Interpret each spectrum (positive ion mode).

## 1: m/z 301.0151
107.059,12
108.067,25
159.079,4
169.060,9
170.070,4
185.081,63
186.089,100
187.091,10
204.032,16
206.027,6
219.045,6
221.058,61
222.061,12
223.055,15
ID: Losses from the precursor: SO3 to 221.058. Formula candidates: C10H10ClN4O3S+ (73% of fragment height). Elutes at 0.6 min.

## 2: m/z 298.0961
107.059,7 [C6H7N2+]
108.067,15
119.034,7 [C5H3N4+]
136.061,100 [C5H6N5+]
137.063,5
150.079,4
159.078,6
169.064,4
184.073,7
185.081,38 [C10H9N4+]
186.089,78
204.031,10 [C8H6N5S+ loss of C3H10O3]
219.043,7
221.058,52
ID: Tentative composition C11H16N5O3S+. A better scan would help confirm this. Elutes at 0.8 min.

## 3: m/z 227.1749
44.983,4
96.080,26 [C6H10N+]
97.084,4
101.938,4
113.107,14 [C6H13N2+]
114.090,84 [C6H12NO+]
115.094,8
122.958,4
133.061,4
209.164,25 [C12H21N2O+ loss of H2O]
210.150,5
227.174,100 [C12H23N2O2+ precursor]
ID: Tentative composition C12H23N2O2+. A better scan would help confirm this. Elutes at 0.8 min.

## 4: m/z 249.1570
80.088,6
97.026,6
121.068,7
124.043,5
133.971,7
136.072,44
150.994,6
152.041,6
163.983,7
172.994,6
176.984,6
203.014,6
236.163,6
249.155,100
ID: Composition C12H22N2NaO2+; not identified further. Another ion of the same compound would help confirm this. Elutes at 0.9 min.

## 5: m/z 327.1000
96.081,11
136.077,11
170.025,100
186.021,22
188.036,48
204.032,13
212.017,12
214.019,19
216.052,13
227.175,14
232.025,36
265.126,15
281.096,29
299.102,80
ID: Formula candidates: C14H19N2O5S+ (77% of fragment height). If right, neutral C14H18N2O5S, [M+H]+. Assuming C14H19N2O5S+: assigned ions: 299.102 C13H19N2O4S+, 281.096 C13H17N2O3S+, 232.025 C8H10NO5S+, 204.032 C7H10NO4S+, 188.036 C7H10NO3S+, 186.021 C7H8NO3S+, 96.081 C6H10N+. Elutes at 0.9 min.

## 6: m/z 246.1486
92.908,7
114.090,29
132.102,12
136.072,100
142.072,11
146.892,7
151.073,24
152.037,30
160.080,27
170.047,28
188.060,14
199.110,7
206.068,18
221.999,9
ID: Low-mass fragments fit 132.102 C6H14NO2+. Elutes at 1.0 min.

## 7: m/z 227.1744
114.090,100 [C6H12NO+]
115.091,12
115.961,8
121.063,10 [C8H9O+]
148.012,8
156.930,8
165.138,8 [C10H17N2+ loss of C2H6O2]
167.923,9
181.952,8
189.042,9
194.232,8
208.864,8
216.865,8
227.173,11 [C12H23N2O2+ precursor]
ID: Tentative composition C12H23N2O2+. Elutes at 1.5 min.

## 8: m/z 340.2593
96.080,9 [C6H10N+]
97.063,5
113.106,26 [C6H13N2+]
114.091,64 [C6H12NO+]
121.041,5
209.164,100 [C12H21N2O+]
210.170,12
226.190,16 [C12H24N3O+]
227.175,55 [C12H23N2O2+]
228.163,11
228.173,6 [C16H22N+]
322.247,61 [C18H32N3O2+ loss of H2O]
323.252,16
340.257,52 [C18H34N3O3+ precursor]
ID: Likely formula C18H33N3O3 ([M+H]+, ion C18H34N3O3+). Elutes at 2.9 min.
Ranked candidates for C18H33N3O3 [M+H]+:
  0.56 O=C1CCCCCNC(=O)CCCCCNC(=O)CCCCCN1
  0.44 not listed

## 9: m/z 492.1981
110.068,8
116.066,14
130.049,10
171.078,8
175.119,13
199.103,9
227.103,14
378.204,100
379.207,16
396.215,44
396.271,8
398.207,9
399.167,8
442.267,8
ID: Low-mass fragments fit 130.049 C5H8NO3+. Elutes at 3.0 min.

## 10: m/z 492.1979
110.073,14
129.102,10
185.089,9
189.085,10
199.176,11
254.115,10
373.169,9
374.226,9
378.207,100 [C24H28NO3+]
379.207,25
396.214,52
397.220,16
398.212,18
440.206,10
ID: Tentative composition C26H31NNaO7+. Another ion of the same compound would help confirm this. Elutes at 3.0 min.

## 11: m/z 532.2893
114.065,6 [C4H8N3O+]
116.069,6 [C5H10NO2+]
146.064,7
157.131,8
158.090,22
175.120,40
185.126,6 [C9H17N2O2+]
186.122,10 [C8H16N3O2+]
229.129,21 [C9H17N4O3+]
287.142,18
342.211,14 [C15H28N5O4+]
358.178,6 [C16H28N3O4S+]
359.732,8
532.290,100 [C22H42N7O6S+ precursor]
ID: Tentative composition C22H42N7O6S+. Elutes at 3.1 min.

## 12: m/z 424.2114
120.081,10 [C8H10N+]
147.114,10
285.057,8
332.221,10
337.191,8
360.198,14
378.203,100 [C24H28NO3+ loss of CH2O2]
379.208,24
384.172,9
396.216,55 [C24H30NO4+ loss of CO]
397.214,8
398.214,11
410.678,8
411.158,8
ID: Tentative composition C25H30NO5+. Elutes at 3.1 min.

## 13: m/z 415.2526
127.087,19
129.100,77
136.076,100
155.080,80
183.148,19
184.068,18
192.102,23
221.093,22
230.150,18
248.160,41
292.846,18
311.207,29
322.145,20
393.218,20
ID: Low-mass fragments fit 136.076 C8H10NO+, 127.087 C6H11N2O+. Often a marker: 136.076 (tyrosine immonium); isomers are possible. Elutes at 3.2 min.

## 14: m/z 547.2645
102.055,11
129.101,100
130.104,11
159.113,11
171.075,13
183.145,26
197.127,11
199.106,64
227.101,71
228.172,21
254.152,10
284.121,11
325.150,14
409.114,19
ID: Low-mass fragments fit 102.055 C4H8NO2+. Elutes at 3.3 min.

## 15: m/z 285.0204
92.048,14 [C6H6N+ (piece *c1ccc(N)cc1)]
108.003,4
108.043,100 [C6H6NO+]
109.047,10
110.070,5 [C5H8N3+]
117.055,10
130.015,12 [C4H5ClN3+ (piece *Nc1ccc(Cl)nn1)]
156.011,79 [C6H6NO2S+ (piece *S(=O)(=O)c1ccc(N)cc1)]
157.013,8
184.074,4
184.968,4 [C5H2ClN4S+]
188.053,5
203.056,4 [C9H7N4O2+ loss of CH3ClS]
225.969,6
ID: Likely Sulfachloropyridazine, Nc1ccc(S(=O)(=O)Nc2ccc(Cl)nn2)cc1 (C10H9ClN4O2S, [M+H]+). Elutes at 3.4 min.
Ranked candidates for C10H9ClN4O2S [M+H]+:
  0.73 Sulfachloropyridazine, Nc1ccc(S(=O)(=O)Nc2ccc(Cl)nn2)cc1
  0.04 Sulfaclozine, Nc1ccc(S(=O)(=O)Nc2cncc(Cl)n2)cc1
  0.23 not listed

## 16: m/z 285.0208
92.049,17 [C6H6N+ (piece *c1ccc(N)cc1)]
108.043,100 [C6H6NO+]
109.046,10
130.016,14 [C4H5ClN3+ (piece *Nc1ccc(Cl)nn1)]
156.011,86 [C6H6NO2S+ (piece *S(=O)(=O)c1ccc(N)cc1)]
157.012,6
ID: Likely Sulfachloropyridazine, Nc1ccc(S(=O)(=O)Nc2ccc(Cl)nn2)cc1 (C10H9ClN4O2S, [M+H]+). Elutes at 3.4 min.
Ranked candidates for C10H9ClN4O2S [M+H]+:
  0.78 Sulfachloropyridazine, Nc1ccc(S(=O)(=O)Nc2ccc(Cl)nn2)cc1
  0.04 Sulfaclozine, Nc1ccc(S(=O)(=O)Nc2cncc(Cl)n2)cc1
  0.18 not listed

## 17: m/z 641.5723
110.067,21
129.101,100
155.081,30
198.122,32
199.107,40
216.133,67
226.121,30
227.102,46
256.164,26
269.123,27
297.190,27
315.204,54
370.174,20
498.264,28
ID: Not annotated. Elutes at 3.5 min.

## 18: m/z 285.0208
92.049,18 [C6H6N+ (piece *c1ccc(N)cc1)]
108.044,100 [C6H6NO+]
109.046,6
130.016,12 [C4H5ClN3+ (piece *Nc1ccc(Cl)nn1)]
156.011,73 [C6H6NO2S+ (piece *S(=O)(=O)c1ccc(N)cc1)]
ID: Likely Sulfachloropyridazine, Nc1ccc(S(=O)(=O)Nc2ccc(Cl)nn2)cc1 (C10H9ClN4O2S, [M+H]+). Elutes at 3.6 min.
Ranked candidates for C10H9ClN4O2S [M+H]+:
  0.78 Sulfachloropyridazine, Nc1ccc(S(=O)(=O)Nc2ccc(Cl)nn2)cc1
  0.04 Sulfaclozine, Nc1ccc(S(=O)(=O)Nc2cncc(Cl)n2)cc1
  0.18 not listed

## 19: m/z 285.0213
92.049,15 [C6H6N+ (piece *c1ccc(N)cc1)]
108.044,100 [C6H6NO+]
109.047,6
130.016,12 [C4H5ClN3+ (piece *Nc1ccc(Cl)nn1)]
156.011,76 [C6H6NO2S+ (piece *S(=O)(=O)c1ccc(N)cc1)]
157.012,6
ID: Likely Sulfachloropyridazine, Nc1ccc(S(=O)(=O)Nc2ccc(Cl)nn2)cc1 (C10H9ClN4O2S, [M+H]+). Elutes at 3.6 min.
Ranked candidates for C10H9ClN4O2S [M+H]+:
  0.78 Sulfachloropyridazine, Nc1ccc(S(=O)(=O)Nc2ccc(Cl)nn2)cc1
  0.04 Sulfaclozine, Nc1ccc(S(=O)(=O)Nc2cncc(Cl)n2)cc1
  0.18 not listed

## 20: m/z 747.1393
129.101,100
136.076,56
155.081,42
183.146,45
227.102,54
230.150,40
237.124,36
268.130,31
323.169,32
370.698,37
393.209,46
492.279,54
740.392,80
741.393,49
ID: Low-mass fragments fit 136.076 C8H10NO+. Often a marker: 136.076 (tyrosine immonium); isomers are possible. Elutes at 4.0 min.

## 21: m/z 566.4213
114.090,19
209.162,19
226.188,8
228.157,16 [C12H22NO3+]
322.245,22
323.244,6 [C17H31N4O2+]
339.271,9 [C18H35N4O2+]
341.240,8 [C18H33N2O4+]
435.327,18 [C24H43N4O3+]
436.329,5
453.338,8 [C24H45N4O4+]
548.410,42 [C30H54N5O4+ loss of H2O]
549.413,16
566.421,100 [C30H56N5O5+ precursor]
ID: Tentatively O=C1CCCCCNC(=O)CCCCCNC(=O)CCCCCNC(=O)CCCCCNC(=O)CCCCCN1 (C30H55N5O5, [M+H]+). Elutes at 4.2 min.
Ranked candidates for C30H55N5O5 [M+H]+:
  0.57 O=C1CCCCCNC(=O)CCCCCNC(=O)CCCCCNC(=O)CCCCCNC(=O)CCCCCN1
  0.43 not listed

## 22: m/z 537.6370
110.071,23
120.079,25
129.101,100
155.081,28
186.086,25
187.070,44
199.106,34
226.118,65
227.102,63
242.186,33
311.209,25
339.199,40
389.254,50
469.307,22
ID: Unassigned. Elutes at 4.2 min.

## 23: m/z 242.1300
115.054,28 [C9H7+]
116.060,32
131.072,5
132.081,7 [C9H10N+]
133.090,6
143.060,6
151.031,21
152.032,4
153.030,12
168.056,100 [C9H11ClN+ loss of C4H10O]
169.060,15
170.053,28
186.066,8 [C9H13ClNO+ (piece *NC(C)C(O)c1cccc(Cl)c1)]
ID: Likely threo-Dihydrobupropion, CC(NC(C)(C)C)C(O)c1cccc(Cl)c1 (C13H20ClNO, [M+H]+). Class: Benzene and substituted derivatives. Elutes at 4.2 min.
Ranked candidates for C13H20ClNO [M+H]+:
  0.82 threo-Dihydrobupropion, CC(NC(C)(C)C)C(O)c1cccc(Cl)c1
  0.18 not listed

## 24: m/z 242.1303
115.054,22 [C9H7+]
116.061,27
132.079,5 [C9H10N+]
133.088,7
151.030,18
153.030,7
168.057,100 [C9H11ClN+ loss of C4H10O]
169.060,13
170.054,29
ID: Likely threo-Dihydrobupropion, CC(NC(C)(C)C)C(O)c1cccc(Cl)c1 (C13H20ClNO, [M+H]+). Elutes at 4.3 min.
Ranked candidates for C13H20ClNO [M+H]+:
  0.84 threo-Dihydrobupropion, CC(NC(C)(C)C)C(O)c1cccc(Cl)c1
  0.16 not listed

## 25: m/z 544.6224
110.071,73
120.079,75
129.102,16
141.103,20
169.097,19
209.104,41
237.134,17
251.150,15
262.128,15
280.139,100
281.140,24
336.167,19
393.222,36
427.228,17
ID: Unknown. Elutes at 4.4 min.

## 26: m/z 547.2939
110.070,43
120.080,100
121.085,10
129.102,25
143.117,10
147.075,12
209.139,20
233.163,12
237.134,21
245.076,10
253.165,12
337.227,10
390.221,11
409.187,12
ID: Low-mass fragments fit 147.075 C5H11N2O3+. Elutes at 4.8 min.

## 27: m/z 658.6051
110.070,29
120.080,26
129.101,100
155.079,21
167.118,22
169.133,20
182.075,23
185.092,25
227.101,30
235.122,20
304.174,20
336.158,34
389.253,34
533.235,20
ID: Low-mass fragments fit 167.118 C9H15N2O+, 120.080 C8H10N+. Often a marker: 120.080 (phenylalanine immonium); isomers are possible. Elutes at 4.8 min.

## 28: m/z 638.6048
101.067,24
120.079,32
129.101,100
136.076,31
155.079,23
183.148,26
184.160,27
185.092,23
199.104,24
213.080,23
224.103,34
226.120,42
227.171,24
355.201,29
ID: Low-mass fragments fit 136.076 C8H10NO+. Often a marker: 136.076 (tyrosine immonium); isomers are possible. Elutes at 5.0 min.

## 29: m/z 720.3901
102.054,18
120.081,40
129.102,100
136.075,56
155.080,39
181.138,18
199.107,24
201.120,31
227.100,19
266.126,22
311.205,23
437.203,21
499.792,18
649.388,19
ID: Low-mass fragments fit 120.081 C8H10N+, 102.054 C4H8NO2+. Often a marker: 120.081 (phenylalanine immonium); isomers are possible. Elutes at 5.0 min.

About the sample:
Species: Homo sapiens
Mass spectrometer: maXis
Method: aqueous extract, maXis
Material: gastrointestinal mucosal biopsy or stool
Study: Human dataset
